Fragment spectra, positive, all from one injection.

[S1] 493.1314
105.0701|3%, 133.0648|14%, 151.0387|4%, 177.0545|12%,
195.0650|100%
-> Ion formula probably C23H25O12+. A better scan would help confirm this. Estimated probability 0.78. Observed at 3.5 min.
Peak formulas, by exact mass: 133.0648 C9H9O+ | 177.0545 C10H9O3+ | 195.0650 C10H11O4+

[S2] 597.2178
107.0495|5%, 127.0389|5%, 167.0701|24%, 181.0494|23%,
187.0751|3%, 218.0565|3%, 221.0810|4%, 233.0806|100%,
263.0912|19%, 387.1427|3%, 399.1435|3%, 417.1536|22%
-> Tentatively COc1cc(C(=O)C2COC(c3cc(OC)c(OC4OC(CO)C(O)C(O)C4O)c(OC)c3)C2CO)cc(OC)c1O or a related isomer (C28H36O14, [M+H]+). Likely class: Lignan glycosides. Estimated probability 0.51. Observed at 3.5 min.
Peak formulas, by exact mass: 107.0495 C7H7O+ | 127.0389 C6H7O3+ | 167.0701 C9H11O3+ | 181.0494 C9H9O4+ | 233.0806 C13H13O4+ | 263.0912 C14H15O5+ | 417.1536 C22H25O8+

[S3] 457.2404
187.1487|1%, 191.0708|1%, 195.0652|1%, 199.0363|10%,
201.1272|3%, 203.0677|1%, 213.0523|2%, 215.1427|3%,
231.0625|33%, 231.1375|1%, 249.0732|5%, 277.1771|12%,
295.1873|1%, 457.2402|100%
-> C21H38NaO9+; most likely C21H38O9 as [M+Na]+. No structure assigned. A better scan would help confirm this. Estimated probability 0.72. Observed at 3.4 min.
Ranked candidates for C21H38O9 [M+Na]+: C=CC(C)(CCC=C(C)CC(O)C(O)C(C)(C)O)OC1OC(CO)C(O)C(O)C1O (in silico), p=0.11 | something else, p=0.89
Peak formulas, by exact mass: 195.0652 C10H11O4+ | 201.1272 C14H17O+ | 215.1427 C15H19O+ | 277.1771 C15H26NaO3+ | 295.1873 C15H28NaO4+ | 457.2402 precursor

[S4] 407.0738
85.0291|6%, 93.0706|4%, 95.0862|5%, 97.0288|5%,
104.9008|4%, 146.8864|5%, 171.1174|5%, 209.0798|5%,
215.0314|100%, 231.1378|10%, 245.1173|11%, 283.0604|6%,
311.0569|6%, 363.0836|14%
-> Ion formula probably C20H16NaO8+. Estimated probability 0.74. Observed at 3.5 min.
Peak formulas, by exact mass: 85.0291 C4H5O2+ | 93.0706 C7H9+ | 97.0288 C5H5O2+ | 215.0314 C10H8NaO4+ | 283.0604 C16H11O5+ | 363.0836 C19H16NaO6+

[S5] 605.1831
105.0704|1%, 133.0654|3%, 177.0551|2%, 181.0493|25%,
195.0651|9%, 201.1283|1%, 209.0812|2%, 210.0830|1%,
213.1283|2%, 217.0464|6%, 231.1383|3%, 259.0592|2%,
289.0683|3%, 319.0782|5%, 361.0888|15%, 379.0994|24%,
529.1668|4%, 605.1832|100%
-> C27H34NaO14+; most likely C27H34O14 as [M+Na]+. No structure assigned. A better scan would help confirm this. Estimated probability 0.90. Observed at 3.5 min.
Peak formulas, by exact mass: 105.0704 C8H9+ | 133.0654 C9H9O+ | 177.0551 C10H9O3+ | 181.0493 C9H9O4+ | 195.0651 C10H11O4+ | 201.1283 C14H17O+ | 209.0812 C11H13O4+ | 213.1283 C15H17O+ | 217.0464 C10H10NaO4+ | 231.1383 C15H19O2+ | 289.0683 C13H14NaO6+ | 319.0782 C14H16NaO7+ | 361.0888 C16H18NaO8+ | 379.0994 C16H20NaO9+ | 529.1668 C25H30NaO11+ | 605.1832 precursor

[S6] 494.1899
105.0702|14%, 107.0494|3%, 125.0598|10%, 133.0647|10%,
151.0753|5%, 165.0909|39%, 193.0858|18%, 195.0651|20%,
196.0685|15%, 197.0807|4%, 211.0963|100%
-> Fragments with one fitting formula: 125.0598 C7H9O2+, 105.0702 C8H9+. Observed at 3.5 min.

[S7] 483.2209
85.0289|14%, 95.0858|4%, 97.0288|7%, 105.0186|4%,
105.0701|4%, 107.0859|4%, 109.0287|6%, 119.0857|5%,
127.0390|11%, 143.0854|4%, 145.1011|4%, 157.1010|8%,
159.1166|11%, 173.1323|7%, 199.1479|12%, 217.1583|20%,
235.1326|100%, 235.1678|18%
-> Ion formula probably C22H36NaO10+. This ion alone may not settle the call. Estimated probability 0.77. Observed at 3.6 min.
Peak formulas, by exact mass: 85.0289 C4H5O2+ | 95.0858 C7H11+ | 97.0288 C5H5O2+ | 107.0859 C8H11+ | 109.0287 C6H5O2+ | 119.0857 C9H11+ | 127.0390 C6H7O3+ | 143.0854 C11H11+ | 157.1010 C12H13+ | 159.1166 C12H15+ | 173.1323 C13H17+ | 199.1479 C15H19+ | 217.1583 C15H21O+ | 235.1326 C14H19O3+ | 235.1678 C13H24NaO2+

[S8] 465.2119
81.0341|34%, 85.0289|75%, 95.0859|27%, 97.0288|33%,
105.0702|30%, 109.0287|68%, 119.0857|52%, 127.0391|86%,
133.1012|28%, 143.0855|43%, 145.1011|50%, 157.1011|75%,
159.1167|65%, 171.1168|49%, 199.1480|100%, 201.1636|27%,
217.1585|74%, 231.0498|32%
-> Formula candidates: C24H33O9+ (score 0.86, explains 100%). Top candidate: [M+H]+ of C24H32O9. Assuming C24H33O9+: fragments: 231.0498 C9H11O7+, 217.1585 C15H21O+, 201.1636 C15H21+, 199.1480 C15H19+, 171.1168 C13H15+, 159.1167 C12H15+, 157.1011 C12H13+, 145.1011 C11H13+, 143.0855 C11H11+, 133.1012 C10H13+, 127.0391 C6H7O3+, 119.0857 C9H11+, 109.0287 C6H5O2+, 105.0702 C8H9+, 97.0288 C5H5O2+, 95.0859 C7H11+, 85.0289 C4H5O2+, 81.0341 C5H5O+. Observed at 3.7 min.

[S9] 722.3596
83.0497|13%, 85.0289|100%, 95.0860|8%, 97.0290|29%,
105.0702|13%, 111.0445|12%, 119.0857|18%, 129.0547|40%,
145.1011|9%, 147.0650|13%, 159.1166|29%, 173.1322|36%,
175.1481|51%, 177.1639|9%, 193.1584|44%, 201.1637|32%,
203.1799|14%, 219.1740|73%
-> Ion formula probably C33H56NO16+. Estimated probability 0.55. Observed at 3.6 min.
Peak formulas, by exact mass: 83.0497 C5H7O+ | 85.0289 C4H5O2+ | 95.0860 C7H11+ | 97.0290 C5H5O2+ | 105.0702 C8H9+ | 111.0445 C6H7O2+ | 119.0857 C9H11+ | 129.0547 C6H9O3+ | 145.1011 C11H13+ | 147.0650 C6H11O4+ | 159.1166 C12H15+ | 173.1322 C13H17+ | 175.1481 C13H19+ | 177.1639 C13H21+ | 193.1584 C13H21O+ | 201.1637 C15H21+ | 203.1799 C15H23+ | 219.1740 C15H23O+

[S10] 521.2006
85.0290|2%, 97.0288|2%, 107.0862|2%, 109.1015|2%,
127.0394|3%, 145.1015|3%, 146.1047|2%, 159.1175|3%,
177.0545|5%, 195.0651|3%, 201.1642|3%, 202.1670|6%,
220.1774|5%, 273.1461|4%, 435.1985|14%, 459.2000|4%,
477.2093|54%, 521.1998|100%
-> Ion formula probably C24H34NaO11+. A better scan would help confirm this. Estimated probability 0.84. Observed at 3.6 min.
Peak formulas, by exact mass: 85.0290 C4H5O2+ | 97.0288 C5H5O2+ | 107.0862 C8H11+ | 109.1015 C8H13+ | 127.0394 C6H7O3+ | 145.1015 C11H13+ | 159.1175 C12H15+ | 177.0545 C10H9O3+ | 195.0651 C10H11O4+ | 201.1642 C15H21+ | 273.1461 C15H22NaO3+ | 435.1985 C21H32NaO8+ | 459.2000 C23H32NaO8+ | 477.2093 C23H34NaO9+ | 521.1998 precursor

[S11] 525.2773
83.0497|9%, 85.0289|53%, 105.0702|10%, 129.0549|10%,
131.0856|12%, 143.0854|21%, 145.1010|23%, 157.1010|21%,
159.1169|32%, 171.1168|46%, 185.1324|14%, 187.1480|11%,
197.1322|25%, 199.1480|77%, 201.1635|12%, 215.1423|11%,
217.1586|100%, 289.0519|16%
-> Fragments with one fitting formula: 171.1168 C13H15+, 159.1169 C12H15+, 157.1010 C12H13+, 145.1010 C11H13+, 143.0854 C11H11+, 131.0856 C10H11+, 129.0549 C6H9O3+, 105.0702 C8H9+, 85.0289 C4H5O2+, 83.0497 C5H7O+. Formula candidates: C30H41N2O4S+ (score 0.35, explains 92%). Observed at 3.4 min.

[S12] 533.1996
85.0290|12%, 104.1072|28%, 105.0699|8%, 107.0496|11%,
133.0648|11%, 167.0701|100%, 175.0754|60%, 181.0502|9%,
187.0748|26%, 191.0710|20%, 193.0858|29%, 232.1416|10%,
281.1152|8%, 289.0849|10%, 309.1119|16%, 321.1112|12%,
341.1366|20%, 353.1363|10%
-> Tentatively COc1cc(C2Oc3c(OC)cc(C=CCO)cc3C2COC2OC(CO)C(O)C(O)C2O)cc(OC)c1O or a related isomer (C27H34O12, [M+H-H2O]+). Estimated probability 0.51. Observed at 3.5 min.
Peak formulas, by exact mass: 85.0290 C4H5O2+ | 105.0699 C8H9+ | 107.0496 C7H7O+ | 133.0648 C9H9O+ | 167.0701 C9H11O3+ | 175.0754 C11H11O2+ | 181.0502 C9H9O4+ | 187.0748 C12H11O2+ | 191.0710 C11H11O3+ | 193.0858 C11H13O3+ | 309.1119 C19H17O4+

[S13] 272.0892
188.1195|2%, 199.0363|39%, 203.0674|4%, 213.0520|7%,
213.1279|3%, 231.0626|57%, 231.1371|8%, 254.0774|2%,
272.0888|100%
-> Ion formula probably C13H15NNaO4+. This ion alone may not settle the call. Estimated probability 0.87. Observed at 3.6 min.
Peak formulas, by exact mass: 199.0363 C10H8NaO3+ | 203.0674 C10H12NaO3+ | 213.0520 C11H10NaO3+ | 231.0626 C11H12NaO4+ | 272.0888 precursor

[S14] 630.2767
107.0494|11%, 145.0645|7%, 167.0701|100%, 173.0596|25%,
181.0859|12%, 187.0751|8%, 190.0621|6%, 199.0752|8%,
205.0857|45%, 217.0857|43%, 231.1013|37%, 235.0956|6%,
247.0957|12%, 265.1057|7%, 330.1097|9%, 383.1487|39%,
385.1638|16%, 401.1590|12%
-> Tentatively COc1cc(C(OC)C2COC(c3cc(OC)c(O)c(OC)c3)C2COC2OC(CO)C(O)C(O)C2O)cc(OC)c1O or a related isomer (C29H40O14, [M+NH4]+). Estimated probability 0.52. Observed at 3.4 min.
Ranked candidates for C29H40O14 [M+NH4]+: COc1cc(C(OC)C2COC(c3cc(OC)c(O)c(OC)c3)C2COC2OC(CO)C(O)C(O)C2O)cc(OC)c1O, p=0.41 | COc1cc(C2OCC(C(OC)c3cc(OC)c(OC4OC(CO)C(O)C(O)C4O)c(OC)c3)C2CO)cc(OC)c1O (in silico), p=0.04 | something else, p=0.55
Peak formulas, by exact mass: 107.0494 C7H7O+ | 145.0645 C10H9O+ | 167.0701 C9H11O3+ | 173.0596 C11H9O2+ | 181.0859 C10H13O3+ | 187.0751 C12H11O2+ | 199.0752 C13H11O2+ | 205.0857 C12H13O3+ | 217.0857 C13H13O3+ | 231.1013 C14H15O3+

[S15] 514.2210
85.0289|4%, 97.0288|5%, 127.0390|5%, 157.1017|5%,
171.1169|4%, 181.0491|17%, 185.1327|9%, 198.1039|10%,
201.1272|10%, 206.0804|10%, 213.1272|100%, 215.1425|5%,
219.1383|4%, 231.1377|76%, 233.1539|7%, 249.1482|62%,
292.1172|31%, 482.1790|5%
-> Fragments with one fitting formula: 97.0288 C5H5O2+. Formula candidates: C31H32NO6+ (score 0.21, explains 89%); C23H36N3O8S+ (score 0.09, explains 93%). Observed at 3.5 min.

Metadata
Source: Stachytarpheta cayennensis
Mass spectrometer: Q Exactive
Latitude and longitude as deposited: 21.63 N, 158.04 W
Material: plant
Method: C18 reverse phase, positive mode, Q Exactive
Extract: methanol-water (4:1)
Study: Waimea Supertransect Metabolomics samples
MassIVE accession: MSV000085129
